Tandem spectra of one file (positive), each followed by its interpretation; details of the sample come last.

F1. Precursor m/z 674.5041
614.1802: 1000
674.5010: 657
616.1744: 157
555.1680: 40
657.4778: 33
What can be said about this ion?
Best ion formula, uncertain: C33H72NO12+. Some main peaks are unassigned, so the spectrum may be mixed. Eluted at 57 s.

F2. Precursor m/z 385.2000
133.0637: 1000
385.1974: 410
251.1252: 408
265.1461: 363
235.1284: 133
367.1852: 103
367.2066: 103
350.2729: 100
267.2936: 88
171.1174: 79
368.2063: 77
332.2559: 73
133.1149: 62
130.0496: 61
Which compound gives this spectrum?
Ion formula C23H29O5+; adduct and structure open. This scan alone may not settle the call. Eluted at 60 s.

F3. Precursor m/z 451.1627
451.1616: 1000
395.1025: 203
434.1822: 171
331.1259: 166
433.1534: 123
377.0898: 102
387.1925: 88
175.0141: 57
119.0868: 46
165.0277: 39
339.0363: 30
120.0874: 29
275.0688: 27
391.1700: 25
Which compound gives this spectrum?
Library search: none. Formula: undetermined. Neutral losses: H2O to 433.1534, C4H8 to 395.1025. Eluted at 53 s.

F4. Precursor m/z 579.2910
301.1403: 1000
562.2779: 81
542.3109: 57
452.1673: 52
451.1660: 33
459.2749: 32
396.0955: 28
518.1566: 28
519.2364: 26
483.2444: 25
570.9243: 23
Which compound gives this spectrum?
Tentatively Dibutyl phthalate, CCCCOC(=O)c1ccccc1C(=O)OCCCC or a related isomer (C16H22O4, [2M+Na]+). This ion alone may not settle the call. Eluted at 71 s.
Fragment ions: 301.1403: C16H22NaO4+

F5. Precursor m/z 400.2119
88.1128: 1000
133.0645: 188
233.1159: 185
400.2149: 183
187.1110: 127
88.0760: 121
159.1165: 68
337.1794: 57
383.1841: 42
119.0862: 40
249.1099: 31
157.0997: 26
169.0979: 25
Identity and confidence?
Best ion formula, uncertain: C23H30NO5+. Eluted at 62 s.
Fragment ions: 400.2149: precursor; 383.1841: C23H27O5+ (NH3 lost); 337.1794: C22H25O3+ (CH5NO2 lost); 233.1159: C14H17O3+; 187.1110: C13H15O+; 159.1165: C12H15+; 133.0645: C9H9O+; 119.0862: C9H11+

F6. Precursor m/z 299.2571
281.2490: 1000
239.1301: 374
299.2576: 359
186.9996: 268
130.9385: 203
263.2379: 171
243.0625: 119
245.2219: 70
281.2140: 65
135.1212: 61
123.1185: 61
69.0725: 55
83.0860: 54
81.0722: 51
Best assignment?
Ion C18H35O3+, likely [M+H]+ of C18H34O3; structure open. This scan alone may not settle the call. Eluted at 54 s.
Structure candidates for C18H34O3 [M+H]+, most likely first: 10-Oxooctadecanoic acid, CCCCCCCCC(=O)CCCCCCCCC(=O)O, p=0.10; 12-Oxooctadecanoic acid, CCCCCCC(=O)CCCCCCCCCCC(=O)O, p=0.06; 4-Oxooctadecanoic acid, CCCCCCCCCCCCCCC(=O)CCC(=O)O, p=0.03; something else, p=0.81
Fragment ions: 299.2576: precursor; 281.2490: C18H33O2+ (H2O lost); 263.2379: C18H31O+ (2 H2O lost); 83.0860: C6H11+

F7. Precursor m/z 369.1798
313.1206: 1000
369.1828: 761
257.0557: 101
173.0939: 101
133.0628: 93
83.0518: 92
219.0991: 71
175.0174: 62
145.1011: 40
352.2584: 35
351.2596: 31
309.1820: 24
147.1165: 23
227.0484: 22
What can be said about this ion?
Best ion formula, uncertain: C21H25N2O4+. This scan alone may not settle the call. Eluted at 52 s.
Fragment ions: 369.1828: precursor; 313.1206: C17H17N2O4+ (C4H8 lost); 257.0557: C13H9N2O4+; 145.1011: C11H13+

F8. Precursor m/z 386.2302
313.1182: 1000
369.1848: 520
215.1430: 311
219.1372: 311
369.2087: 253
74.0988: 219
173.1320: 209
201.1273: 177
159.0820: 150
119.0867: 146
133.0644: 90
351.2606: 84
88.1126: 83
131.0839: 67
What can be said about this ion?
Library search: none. Formula: undetermined. Fragments with one fitting formula: 173.1320 C13H17+, 119.0867 C9H11+, 88.1126 C5H14N+. Eluted at 66 s.

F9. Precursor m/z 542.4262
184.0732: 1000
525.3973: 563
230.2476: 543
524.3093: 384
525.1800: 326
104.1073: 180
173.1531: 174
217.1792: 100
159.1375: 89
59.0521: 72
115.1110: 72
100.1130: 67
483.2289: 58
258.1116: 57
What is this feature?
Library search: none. Formula: undetermined. Fragments with one fitting formula: 104.1073 C5H14NO+, 100.1130 C6H14N+. Possible markers: 104.1073 (choline). Eluted at 63 s.

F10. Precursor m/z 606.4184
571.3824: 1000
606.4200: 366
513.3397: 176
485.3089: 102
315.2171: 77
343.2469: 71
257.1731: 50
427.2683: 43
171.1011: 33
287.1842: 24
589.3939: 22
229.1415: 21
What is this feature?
Ion C31H60NO10+, likely [M+NH4]+ of C31H56O10; structure open. Eluted at 63 s.
Fragment ions: 606.4200: precursor; 571.3824: C31H55O9+ (H2O + NH3 lost); 513.3397: C28H49O8+ (C3H11NO2 lost); 343.2469: C19H35O5+; 315.2171: C17H31O5+

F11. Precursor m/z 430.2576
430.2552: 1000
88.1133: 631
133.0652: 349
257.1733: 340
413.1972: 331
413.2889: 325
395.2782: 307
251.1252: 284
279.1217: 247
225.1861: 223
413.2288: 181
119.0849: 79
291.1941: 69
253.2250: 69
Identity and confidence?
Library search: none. Formula: undetermined. Fragments with one fitting formula: 119.0849 C9H11+. Eluted at 60 s.

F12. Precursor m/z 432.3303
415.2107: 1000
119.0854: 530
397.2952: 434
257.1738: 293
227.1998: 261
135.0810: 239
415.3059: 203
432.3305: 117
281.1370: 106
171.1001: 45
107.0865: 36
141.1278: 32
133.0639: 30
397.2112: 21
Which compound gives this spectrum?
Best ion formula, uncertain: C23H46NO6+. Eluted at 73 s.
Structure candidates for C23H42O6 [M+NH4]+, most likely first: CCCCCCCCC(=O)OCC(C)(C)COC(=O)CCCCCCCC(=O)O (in silico), p=0.14; something else, p=0.86
Fragment ions: 432.3305: precursor; 415.3059: C23H43O6+ (NH3 lost); 397.2952: C23H41O5+ (H2O + NH3 lost); 257.1738: C14H25O4+; 227.1998: C14H27O2+; 135.0810: C9H11O+; 119.0854: C9H11+

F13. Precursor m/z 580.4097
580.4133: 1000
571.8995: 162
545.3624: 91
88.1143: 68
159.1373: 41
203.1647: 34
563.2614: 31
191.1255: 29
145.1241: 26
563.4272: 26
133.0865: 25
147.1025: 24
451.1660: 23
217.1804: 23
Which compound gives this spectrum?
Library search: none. Formula: undetermined. Fragments with one fitting formula: 147.1025 C7H15O3+, 133.0865 C6H13O3+. Possible markers: 133.0865 (polyethylene glycol unit). Eluted at 47 s.

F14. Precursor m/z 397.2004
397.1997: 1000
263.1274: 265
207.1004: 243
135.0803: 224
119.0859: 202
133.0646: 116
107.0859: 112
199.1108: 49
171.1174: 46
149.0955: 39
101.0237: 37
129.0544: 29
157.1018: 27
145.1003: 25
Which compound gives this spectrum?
Best ion formula, uncertain: C24H29O5+. Eluted at 68 s.
Structure candidates for C24H30O6 [M+H-H2O]+, most likely first: Dimethyldibenzylidene sorbitol, Cc1ccc(C2OC3COC(c4ccc(C)c(C)c4)OC3C(C(O)CO)O2)cc1C, p=0.10; Cc1cc(C)cc(C2OC3COC(c4cc(C)cc(C)c4)OC3C(C(O)CO)O2)c1, p=0.03; something else, p=0.87
Fragment ions: 397.1997: precursor; 263.1274: C15H19O4+; 207.1004: C12H15O3+; 199.1108: C14H15O+; 171.1174: C13H15+; 157.1018: C12H13+; 149.0955: C10H13O+; 145.1003: C11H13+; 135.0803: C9H11O+; 133.0646: C9H9O+; 129.0544: C6H9O3+; 119.0859: C9H11+; 107.0859: C8H11+; 101.0237: C4H5O3+

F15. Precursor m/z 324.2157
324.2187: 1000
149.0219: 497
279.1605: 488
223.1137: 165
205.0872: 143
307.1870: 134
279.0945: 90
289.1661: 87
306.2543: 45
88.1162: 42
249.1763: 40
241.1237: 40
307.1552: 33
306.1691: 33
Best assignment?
Best ion formula, uncertain: C18H30NO4+. This scan alone may not settle the call. Eluted at 65 s.

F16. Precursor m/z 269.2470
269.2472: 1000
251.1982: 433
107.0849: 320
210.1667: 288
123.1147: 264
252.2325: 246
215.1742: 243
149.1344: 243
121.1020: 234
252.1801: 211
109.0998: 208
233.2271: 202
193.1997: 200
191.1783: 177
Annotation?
Best ion formula, uncertain: C17H33O2+. Eluted at 65 s.

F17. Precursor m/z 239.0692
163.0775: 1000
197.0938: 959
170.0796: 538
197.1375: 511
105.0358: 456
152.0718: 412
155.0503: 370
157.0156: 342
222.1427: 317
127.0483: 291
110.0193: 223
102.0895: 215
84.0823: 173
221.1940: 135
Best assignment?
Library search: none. Formula: undetermined. Fragments with one fitting formula: 152.0718 C8H10NO2+. Eluted at 64 s.

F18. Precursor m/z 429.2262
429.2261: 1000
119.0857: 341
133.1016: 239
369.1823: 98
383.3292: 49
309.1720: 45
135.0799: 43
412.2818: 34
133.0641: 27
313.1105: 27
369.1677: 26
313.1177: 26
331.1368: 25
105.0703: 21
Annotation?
Best ion formula, uncertain: C25H33O6+. Eluted at 47 s.
Structure candidates for C25H32O6 [M+H]+, most likely first: Cc1ccc(C2OC3COC(c4ccc(C(C)C)cc4)OC3C(C(O)CO)O2)cc1C, p=0.12; Cc1ccc(C2OCC3OC(c4ccc(C(C)C)cc4)OC(C(O)CO)C3O2)cc1C, p=0.06; something else, p=0.82
Fragment ions: 429.2261: precursor; 369.1677: C22H25O5+ (C3H8O lost); 309.1720: C17H25O5+; 135.0799: C9H11O+; 133.1016: C10H13+; 133.0641: C9H9O+; 119.0857: C9H11+; 105.0703: C8H9+

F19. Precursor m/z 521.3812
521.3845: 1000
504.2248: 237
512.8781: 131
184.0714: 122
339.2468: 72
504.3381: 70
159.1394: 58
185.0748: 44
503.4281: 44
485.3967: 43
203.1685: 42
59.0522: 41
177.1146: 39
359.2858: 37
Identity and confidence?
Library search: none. Formula: undetermined. Eluted at 66 s.

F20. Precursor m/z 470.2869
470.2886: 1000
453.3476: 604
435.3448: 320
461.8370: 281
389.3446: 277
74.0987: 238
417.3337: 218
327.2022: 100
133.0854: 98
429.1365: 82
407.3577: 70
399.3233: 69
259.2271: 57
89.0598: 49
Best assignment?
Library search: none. Formula: undetermined. Fragments with one fitting formula: 89.0598 C4H9O2+. Eluted at 55 s.

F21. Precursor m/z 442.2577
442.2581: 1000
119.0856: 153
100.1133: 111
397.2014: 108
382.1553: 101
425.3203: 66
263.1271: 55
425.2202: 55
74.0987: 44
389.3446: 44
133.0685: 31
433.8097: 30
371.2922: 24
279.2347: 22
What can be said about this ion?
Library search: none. Formula: undetermined. Neutral losses: C2H7N to 397.2014. Fragments with one fitting formula: 119.0856 C9H11+. Eluted at 53 s.

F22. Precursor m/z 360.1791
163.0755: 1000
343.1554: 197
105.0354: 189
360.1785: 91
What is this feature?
Tentatively Di(propylene glycol) dibenzoate, CC(COCC(C)OC(=O)c1ccccc1)OC(=O)c1ccccc1 or a related isomer (C20H22O5, [M+NH4]+). Eluted at 52 s.
Structure candidates for C20H22O5 [M+NH4]+, most likely first: Di(propylene glycol) dibenzoate, CC(COCC(C)OC(=O)c1ccccc1)OC(=O)c1ccccc1, p=0.40; 3-(3-benzoyloxypropoxy)propyl benzoate, O=C(OCCCOCCCOC(=O)c1ccccc1)c1ccccc1, p=0.08; 2-(2-benzoyloxypropoxy)propyl benzoate, CC(COC(=O)c1ccccc1)OCC(C)OC(=O)c1ccccc1, p=0.04; 2-(1-benzoyloxypropan-2-yloxy)propyl benzoate, CC(COC(=O)c1ccccc1)OC(C)COC(=O)c1ccccc1, p=0.03; something else, p=0.45
Fragment ions: 360.1785: precursor; 343.1554: C20H23O5+ (NH3 lost); 163.0755: C10H11O2+

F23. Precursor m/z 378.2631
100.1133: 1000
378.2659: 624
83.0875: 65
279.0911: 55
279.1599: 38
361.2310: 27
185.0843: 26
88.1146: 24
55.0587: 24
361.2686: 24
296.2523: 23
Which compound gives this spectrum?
Best ion formula, uncertain: C22H36NO4+. This scan alone may not settle the call. Eluted at 70 s.

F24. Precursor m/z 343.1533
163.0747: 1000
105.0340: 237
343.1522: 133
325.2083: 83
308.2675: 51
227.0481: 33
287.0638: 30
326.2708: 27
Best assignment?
Tentatively Di(propylene glycol) dibenzoate, CC(COCC(C)OC(=O)c1ccccc1)OC(=O)c1ccccc1 (C20H22O5, [M+H]+). Eluted at 54 s.
Structure candidates for C20H22O5 [M+H]+, most likely first: Di(propylene glycol) dibenzoate, CC(COCC(C)OC(=O)c1ccccc1)OC(=O)c1ccccc1, p=0.68; 2-(2-benzoyloxypropoxy)propyl benzoate, CC(COC(=O)c1ccccc1)OCC(C)OC(=O)c1ccccc1, p=0.09; 3-(3-benzoyloxypropoxy)propyl benzoate, O=C(OCCCOCCCOC(=O)c1ccccc1)c1ccccc1, p=0.08; 2-(1-benzoyloxypropan-2-yloxy)propyl benzoate, CC(COC(=O)c1ccccc1)OC(C)COC(=O)c1ccccc1, p=0.08; something else, p=0.07
Fragment ions: 343.1522: precursor; 163.0747: C10H11O2+; 105.0340: C7H5O+

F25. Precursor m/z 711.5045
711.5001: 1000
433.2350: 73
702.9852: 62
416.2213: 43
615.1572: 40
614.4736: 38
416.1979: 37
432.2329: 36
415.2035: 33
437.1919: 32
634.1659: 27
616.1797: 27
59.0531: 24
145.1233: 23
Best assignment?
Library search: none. Formula: undetermined. Fragments with one fitting formula: 145.1233 C8H17O2+. Eluted at 64 s.

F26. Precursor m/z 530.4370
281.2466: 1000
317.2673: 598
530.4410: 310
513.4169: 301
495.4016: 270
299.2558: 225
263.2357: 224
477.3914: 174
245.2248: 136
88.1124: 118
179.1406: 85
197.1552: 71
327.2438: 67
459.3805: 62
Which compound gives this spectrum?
Ion C30H60NO6+, likely [M+NH4]+ of C30H56O6; structure open. Eluted at 70 s.
Fragment ions: 530.4410: precursor; 513.4169: C30H57O6+ (NH3 lost); 495.4016: C30H55O5+ (H2O + NH3 lost); 477.3914: C30H53O4+ (2 H2O + NH3 lost); 317.2673: C18H37O4+; 281.2466: C18H33O2+; 263.2357: C18H31O+

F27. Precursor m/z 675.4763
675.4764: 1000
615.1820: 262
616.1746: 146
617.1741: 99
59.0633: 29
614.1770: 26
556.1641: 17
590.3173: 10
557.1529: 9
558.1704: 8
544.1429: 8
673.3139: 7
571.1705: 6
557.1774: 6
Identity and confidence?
Best ion formula, uncertain: C35H67N2O10+. This ion alone may not settle the call. Eluted at 71 s.

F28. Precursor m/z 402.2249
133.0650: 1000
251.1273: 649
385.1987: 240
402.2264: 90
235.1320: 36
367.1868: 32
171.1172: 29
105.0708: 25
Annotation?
Best ion formula, uncertain: C23H32NO5+. Eluted at 55 s.
Fragment ions: 402.2264: precursor; 385.1987: C23H29O5+ (NH3 lost); 251.1273: C14H19O4+; 133.0650: C9H9O+

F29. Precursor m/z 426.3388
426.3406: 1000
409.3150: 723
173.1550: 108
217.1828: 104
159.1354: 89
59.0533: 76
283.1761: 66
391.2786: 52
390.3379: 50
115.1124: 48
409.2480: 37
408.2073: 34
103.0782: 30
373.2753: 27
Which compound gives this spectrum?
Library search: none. Formula: undetermined. Neutral losses: NH3 to 409.3150. Fragments with one fitting formula: 115.1124 C7H15O+. Eluted at 47 s.

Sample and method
Species: Homo sapiens
Method: positive mode
Material: postmortem serum
Clinical group: control (non-SIDS death)
Study: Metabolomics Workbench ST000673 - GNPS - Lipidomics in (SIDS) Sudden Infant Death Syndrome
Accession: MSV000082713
